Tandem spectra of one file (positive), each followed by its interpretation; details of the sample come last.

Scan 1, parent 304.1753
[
56.0498 4
57.0701 4 C4H9+
58.0654 4
69.0335 3
71.0855 4 C5H11+
74.0600 6
81.0699 1
85.1012 3
86.0600 1
95.0855 2
107.0855 2
113.0596 100 C6H9O2+
114.0631 3
118.0863 1
122.0811 16
137.0599 2
161.1322 2
287.2024 5
]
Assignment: Tentatively C=C(C)C(=O)OCCOCCOCCOC(=O)C(=C)C (C14H22O6, [M+NH4]+). Confidence 0.53. It comes off at 329 s.
Ranked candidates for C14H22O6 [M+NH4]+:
- 0.53 C=C(C)C(=O)OCCOCCOCCOC(=O)C(=C)C
- 0.03 C=C(C)C(=O)OC(C)OC(C)OC(C)OC(=O)C(=C)C
- 0.44 other

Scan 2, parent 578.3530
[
83.0855 48 C6H11+
97.1012 47 C7H13+
111.0804 31 C7H11O+
125.0960 89 C8H13O+
157.0860 19 C8H13O3+
175.0964 61 C8H15O4+
189.1121 100 C9H17O4+
213.1120 55 C11H17O4+
227.1276 95 C12H19O4+
245.1381 41 C12H21O5+
355.2112 51 C19H31O6+
369.2266 31 C20H33O6+
373.2218 61 C19H33O7+
387.2376 38 C20H35O7+
401.2168 44 C20H33O8+
415.2321 24 C21H35O8+
525.3058 49 C28H45O9+
543.3161 49 C28H47O10+
]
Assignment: Ion formula probably C28H52NO11+. It comes off at 329 s.

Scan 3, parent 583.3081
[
83.0855 3 C6H11+
97.1011 4 C7H13+
107.0854 2 C8H11+
111.0803 2 C7H11O+
123.0415 3 C5H8NaO2+
125.0960 5 C8H13O+
183.0992 3 C8H16NaO3+
189.1120 5 C9H17O4+
197.0784 4 C8H14NaO4+
211.0939 7 C9H16NaO4+
213.1119 3 C11H17O4+
227.1275 6 C12H19O4+
395.2032 14 C19H32NaO7+
396.2071 2
409.2190 8 C20H34NaO7+
423.1959 5
437.2135 2 C21H34NaO8+
583.3073 100 C28H48NaO11+ precursor
]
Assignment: Ion formula probably C28H48NaO11+. Confidence 0.57. It comes off at 330 s.

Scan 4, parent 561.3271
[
55.0545 19 C4H7+
83.0855 59 C6H11+
97.1011 60 C7H13+
111.0804 34 C7H11O+
125.0960 98 C8H13O+
129.0909 19 C7H13O2+
175.0964 64 C8H15O4+
189.1120 100 C9H17O4+
213.1120 50 C11H17O4+
227.1276 86 C12H19O4+
245.1379 31 C12H21O5+
355.2112 43 C19H31O6+
369.2268 26 C20H33O6+
373.2217 42 C19H33O7+
387.2376 32 C20H35O7+
401.2166 33 C20H33O8+
525.3053 32 C28H45O9+
543.3165 31 C28H47O10+
]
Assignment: Ion formula probably C28H49O11+. It comes off at 329 s.

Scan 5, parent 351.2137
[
81.0698 3 C6H9+
93.0699 4 C7H9+
95.0855 4 C7H11+
99.0441 3 C5H7O2+
99.0804 3 C6H11O+
107.0855 4 C8H11+
109.0646 3 C7H9O+
109.1010 3 C8H13+
111.0802 2 C7H11O+
119.0854 2 C9H11+
121.0395 5
121.1008 3 C9H13+
125.0961 3 C8H13O+
133.1010 3 C10H13+
291.1928 5 C16H28NaO3+
315.1954 2
333.2157 15
351.2138 100 C18H32NaO5+ precursor
]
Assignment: Ion formula probably C18H32NaO5+. This ion alone may not settle the call. Confidence 0.74. It comes off at 330 s.

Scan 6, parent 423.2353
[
57.0338 14 C3H5O+
59.0494 5 C3H7O+
67.0542 2 C5H7+
81.0699 4 C6H9+
83.0853 3 C6H11+
93.0697 2 C7H9+
95.0489 2 C6H7O+
95.0854 3 C7H11+
99.0804 4 C6H11O+
107.0853 3 C8H11+
109.1010 6 C8H13+
111.0800 2 C7H11O+
115.0750 2 C6H11O2+
157.1221 9 C9H17O2+
195.0992 15 C9H16NaO3+
229.1433 4 C12H21O4+
251.1251 13 C12H20NaO4+
423.2331 100 C21H36NaO7+ precursor
]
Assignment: C21H36NaO7+; most likely C21H36O7 as [M+Na]+. No structure assigned. Confidence 0.80. It comes off at 330 s.

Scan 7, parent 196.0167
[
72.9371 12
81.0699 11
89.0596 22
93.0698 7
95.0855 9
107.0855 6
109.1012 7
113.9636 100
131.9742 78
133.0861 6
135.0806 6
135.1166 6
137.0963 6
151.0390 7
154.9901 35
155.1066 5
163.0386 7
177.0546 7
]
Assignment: Reads as iron adduct ion (FeC6H10N3O+). Confidence 0.73. It comes off at 329 s.

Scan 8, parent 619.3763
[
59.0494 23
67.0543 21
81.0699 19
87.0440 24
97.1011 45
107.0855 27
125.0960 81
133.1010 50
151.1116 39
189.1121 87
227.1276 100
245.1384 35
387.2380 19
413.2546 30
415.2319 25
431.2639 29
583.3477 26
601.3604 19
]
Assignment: Fragments with one fitting formula: 151.1116 C10H15O+, 133.1010 C10H13+, 125.0960 C8H13O+, 107.0855 C8H11+, 97.1011 C7H13+, 87.0440 C4H7O2+, 81.0699 C6H9+, 67.0543 C5H7+, 59.0494 C3H7O+. It comes off at 330 s.

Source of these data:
Source given for the study: built environment
MS platform: Q Exactive
Study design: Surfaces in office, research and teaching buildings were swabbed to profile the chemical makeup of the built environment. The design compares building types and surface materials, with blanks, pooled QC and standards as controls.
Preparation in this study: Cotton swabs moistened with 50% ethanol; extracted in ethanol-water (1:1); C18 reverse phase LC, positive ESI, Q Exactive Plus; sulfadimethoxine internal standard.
Method: C18 positive ESI Q Exactive Plus
Surface location: building_door_handle
Material: metal surface swab
Setting: research building
Extract: 50% ethanol
Data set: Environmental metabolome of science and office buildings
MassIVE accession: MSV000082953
